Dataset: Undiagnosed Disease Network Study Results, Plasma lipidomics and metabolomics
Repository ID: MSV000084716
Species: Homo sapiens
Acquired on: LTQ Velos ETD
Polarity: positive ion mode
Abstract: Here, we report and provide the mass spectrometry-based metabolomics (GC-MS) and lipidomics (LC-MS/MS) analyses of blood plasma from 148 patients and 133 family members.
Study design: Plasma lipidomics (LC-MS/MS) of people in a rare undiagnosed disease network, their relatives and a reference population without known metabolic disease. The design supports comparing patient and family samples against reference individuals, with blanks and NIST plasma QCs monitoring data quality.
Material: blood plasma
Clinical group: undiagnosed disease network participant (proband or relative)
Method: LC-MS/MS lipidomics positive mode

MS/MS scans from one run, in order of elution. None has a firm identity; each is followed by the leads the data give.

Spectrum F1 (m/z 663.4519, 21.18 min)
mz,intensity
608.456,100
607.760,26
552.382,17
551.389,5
Ion formula C42H64O4P+; adduct and structure open. This scan alone may not settle the call. Much of the strong signal is not assigned to this ion.

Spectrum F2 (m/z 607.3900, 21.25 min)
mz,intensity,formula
495.266,100,C30H40O4P+ (loss of C8H16)
551.328,26,C34H48O4P+ (loss of C4H8)
439.203,23,C26H32O4P+ (loss of C12H24)
383.141,2,
607.391,2,precursor
C38H56O4P+; most likely C38H55O4P as [M+H]+. No structure assigned. Likely class: Organic phosphoric acids and derivatives.
Candidates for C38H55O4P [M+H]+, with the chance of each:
CC(C)(C)c1ccc(OP(=O)(Oc2ccc(C(C)(C)C)cc2C(C)(C)C)Oc2ccc(C(C)(C)C)cc2C(C)(C)C)cc1 (in silico) (0.16)
(2-tert-butylphenyl) bis(2,4-ditert-butylphenyl) phosphate, CC(C)(C)c1ccc(OP(=O)(Oc2ccccc2C(C)(C)C)Oc2ccc(C(C)(C)C)cc2C(C)(C)C)c(C(C)(C)C)c1 (0.04)
other (0.80)

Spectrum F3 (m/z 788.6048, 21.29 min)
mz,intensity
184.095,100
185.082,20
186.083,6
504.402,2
Best ion formula, uncertain: C44H85NO8P+. The selected precursor is its M+2 isotope peak.

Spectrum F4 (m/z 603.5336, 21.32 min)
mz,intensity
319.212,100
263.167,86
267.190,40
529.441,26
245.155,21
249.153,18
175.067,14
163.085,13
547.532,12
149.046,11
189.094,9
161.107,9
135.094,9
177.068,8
Best ion formula, uncertain: C39H71O4+. Much of the strong signal is not assigned to this ion.

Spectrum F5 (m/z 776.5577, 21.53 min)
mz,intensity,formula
392.279,100,C23H38NO4+
385.268,32,
758.550,13,C45H77NO6P+ (loss of H2O)
184.038,5,C4H11NO5P+
635.536,3,
651.556,3,
294.290,2,
Best ion formula, uncertain: C45H79NO7P+. This scan alone may not settle the call.

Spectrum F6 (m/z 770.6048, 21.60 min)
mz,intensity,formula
184.050,100,
710.561,64,C42H79O6P+•
711.553,31,C41H78NO6P+•
629.580,16,
504.386,8,
709.582,5,
C44H85NO7P+; most likely C44H85NO7P as [M]+. No structure assigned.

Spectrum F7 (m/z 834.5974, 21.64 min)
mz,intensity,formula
651.533,100,
775.525,46,C43H77NaO8P+ (loss of C3H9N)
146.982,38,C2H5NaO4P+
834.599,24,precursor
629.550,22,C41H73O4+
184.073,7,
491.253,3,
341.306,2,
Best ion formula, uncertain: C46H86NNaO8P+. Likely class: Glycerophospholipids.

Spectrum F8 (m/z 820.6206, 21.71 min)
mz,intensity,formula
184.061,100,C8H10NO4+
761.618,58,C47H86O5P+ (loss of CHNO2)
679.595,13,
552.348,9,
760.737,8,
526.321,6,
508.482,4,
637.775,3,
Best ion formula, uncertain: C48H87NO7P+.

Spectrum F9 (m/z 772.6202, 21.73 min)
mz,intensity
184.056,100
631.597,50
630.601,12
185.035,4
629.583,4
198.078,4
Best ion formula, uncertain: C44H87NO7P+. This scan alone may not settle the call.

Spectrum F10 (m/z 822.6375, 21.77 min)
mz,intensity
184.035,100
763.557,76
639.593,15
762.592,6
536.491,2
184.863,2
Best ion formula, uncertain: C48H89NO7P+. This scan alone may not settle the call.

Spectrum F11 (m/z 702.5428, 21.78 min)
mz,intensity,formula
364.262,100,
390.281,29,
339.292,26,C24H37N+•
684.570,15,
313.278,5,
C39H77NO7P+; most likely C39H76NO7P as [M+H]+. No structure assigned. Likely class: Glycerophospholipids.

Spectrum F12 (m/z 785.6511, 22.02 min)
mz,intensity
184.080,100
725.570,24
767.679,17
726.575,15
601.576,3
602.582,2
Best ion formula, uncertain: C45H90N2O6P+. This scan alone may not settle the call.

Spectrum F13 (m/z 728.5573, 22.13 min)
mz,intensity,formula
392.234,100,C22H35NO3P+
337.223,23,
710.518,11,
390.291,2,
Best ion formula, uncertain: C41H79NO7P+. This scan alone may not settle the call.

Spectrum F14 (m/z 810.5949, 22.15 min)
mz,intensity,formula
146.982,100,C2H5NaO4P+
627.532,73,
605.550,53,C39H73O4+
184.073,33,
751.526,20,C41H77NaO8P+ (loss of C3H9N)
810.600,8,precursor
467.253,7,C23H41NaO6P+
265.253,3,
Best ion formula, uncertain: C44H86NNaO8P+. This scan alone may not settle the call.

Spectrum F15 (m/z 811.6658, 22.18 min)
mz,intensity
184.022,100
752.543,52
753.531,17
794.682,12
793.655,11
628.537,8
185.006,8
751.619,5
Best ion formula, uncertain: C47H92N2O6P+. This scan alone may not settle the call.
